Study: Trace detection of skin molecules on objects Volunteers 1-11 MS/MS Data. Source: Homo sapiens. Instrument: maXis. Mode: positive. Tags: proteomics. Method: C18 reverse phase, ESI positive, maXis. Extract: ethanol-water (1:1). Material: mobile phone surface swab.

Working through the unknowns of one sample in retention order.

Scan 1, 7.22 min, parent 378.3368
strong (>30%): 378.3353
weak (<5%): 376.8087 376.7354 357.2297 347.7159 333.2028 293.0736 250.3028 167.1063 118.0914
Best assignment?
Ion formula C22H45NNaO2+; adduct and structure open. This ion alone may not settle the call.

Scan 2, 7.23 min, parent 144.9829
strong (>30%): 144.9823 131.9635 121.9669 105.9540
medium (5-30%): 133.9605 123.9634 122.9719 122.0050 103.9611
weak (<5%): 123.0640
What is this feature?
Likely inorganic or metal-containing ion.

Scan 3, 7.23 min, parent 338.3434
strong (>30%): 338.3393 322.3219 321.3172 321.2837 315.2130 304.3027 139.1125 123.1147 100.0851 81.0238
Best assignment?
Best ion formula, uncertain: C22H44NO+. Some main peaks are unassigned, so the spectrum may be mixed.

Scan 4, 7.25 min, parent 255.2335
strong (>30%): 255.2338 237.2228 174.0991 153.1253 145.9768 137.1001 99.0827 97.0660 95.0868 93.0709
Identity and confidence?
Not annotated.

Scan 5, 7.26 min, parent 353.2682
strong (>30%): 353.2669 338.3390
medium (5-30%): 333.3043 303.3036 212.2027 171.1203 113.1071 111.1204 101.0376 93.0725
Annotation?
Best ion formula, uncertain: C19H38NaO4+. This ion alone may not settle the call. Some main peaks are unassigned, so the spectrum may be mixed.

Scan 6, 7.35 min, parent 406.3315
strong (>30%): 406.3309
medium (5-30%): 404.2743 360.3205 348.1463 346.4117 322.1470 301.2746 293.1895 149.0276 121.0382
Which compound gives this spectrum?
Ion formula C23H45NNaO3+; adduct and structure open. This ion alone may not settle the call.

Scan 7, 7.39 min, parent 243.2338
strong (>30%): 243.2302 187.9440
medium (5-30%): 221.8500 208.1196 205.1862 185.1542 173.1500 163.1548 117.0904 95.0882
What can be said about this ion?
Ion C15H31O2+, likely [M+H]+ of C15H30O2; structure open.

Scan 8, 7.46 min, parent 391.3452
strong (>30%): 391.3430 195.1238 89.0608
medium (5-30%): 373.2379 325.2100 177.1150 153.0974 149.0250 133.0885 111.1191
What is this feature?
Best ion formula, uncertain: C22H47O5+.

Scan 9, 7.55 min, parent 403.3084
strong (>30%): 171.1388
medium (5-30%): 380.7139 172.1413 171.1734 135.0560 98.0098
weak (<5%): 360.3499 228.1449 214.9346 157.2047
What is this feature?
Tentatively Triethylene glycol bis(2-ethylhexanoate), CCCCC(CC)C(=O)OCCOCCOCCOC(=O)C(CC)CCCC or a related isomer (C22H42O6, [M+H]+).
Peaks: 171.1388 = C10H19O2+; 171.1734 = C11H23O+
Ranked candidates for C22H42O6 [M+H]+: 0.18 Triethylene glycol bis(2-ethylhexanoate), CCCCC(CC)C(=O)OCCOCCOCCOC(=O)C(CC)CCCC; 0.82 other

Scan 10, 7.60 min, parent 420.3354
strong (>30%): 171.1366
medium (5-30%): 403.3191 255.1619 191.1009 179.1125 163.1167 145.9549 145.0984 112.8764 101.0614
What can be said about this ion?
Likely Triethylene glycol bis(2-ethylhexanoate), CCCCC(CC)C(=O)OCCOCCOCCOC(=O)C(CC)CCCC or a close isomer (C22H42O6, [M+NH4]+).
Peaks: 171.1366 = C10H19O2+
Ranked candidates for C22H42O6 [M+NH4]+: 0.43 Triethylene glycol bis(2-ethylhexanoate), CCCCC(CC)C(=O)OCCOCCOCCOC(=O)C(CC)CCCC; 0.04 2-[2-(2-octanoyloxyethoxy)ethoxy]ethyl octanoate, CCCCCCCC(=O)OCCOCCOCCOC(=O)CCCCCCC; 0.53 other

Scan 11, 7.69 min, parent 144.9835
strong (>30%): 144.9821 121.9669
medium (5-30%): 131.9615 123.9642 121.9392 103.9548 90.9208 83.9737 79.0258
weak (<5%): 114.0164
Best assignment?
Likely inorganic or metal-containing ion.

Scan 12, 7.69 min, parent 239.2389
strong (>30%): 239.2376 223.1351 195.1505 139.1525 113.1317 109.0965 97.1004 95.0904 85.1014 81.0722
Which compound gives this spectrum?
Ion C16H31O+, likely [M+H]+ of C16H30O; structure open. Some main peaks are unassigned, so the spectrum may be mixed.

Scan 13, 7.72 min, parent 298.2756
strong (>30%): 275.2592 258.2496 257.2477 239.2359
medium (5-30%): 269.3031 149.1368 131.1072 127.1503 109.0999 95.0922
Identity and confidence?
Best ion formula, uncertain: C18H36NO2+. Some main peaks are unassigned, so the spectrum may be mixed.

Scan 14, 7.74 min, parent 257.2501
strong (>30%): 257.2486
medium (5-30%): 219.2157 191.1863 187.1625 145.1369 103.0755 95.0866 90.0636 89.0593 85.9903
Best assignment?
Ion formula C16H33O2+; adduct and structure open.

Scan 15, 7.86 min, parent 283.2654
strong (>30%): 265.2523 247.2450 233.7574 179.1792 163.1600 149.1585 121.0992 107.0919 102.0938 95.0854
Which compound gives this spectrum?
Neutral losses: H2O to 265.2523.
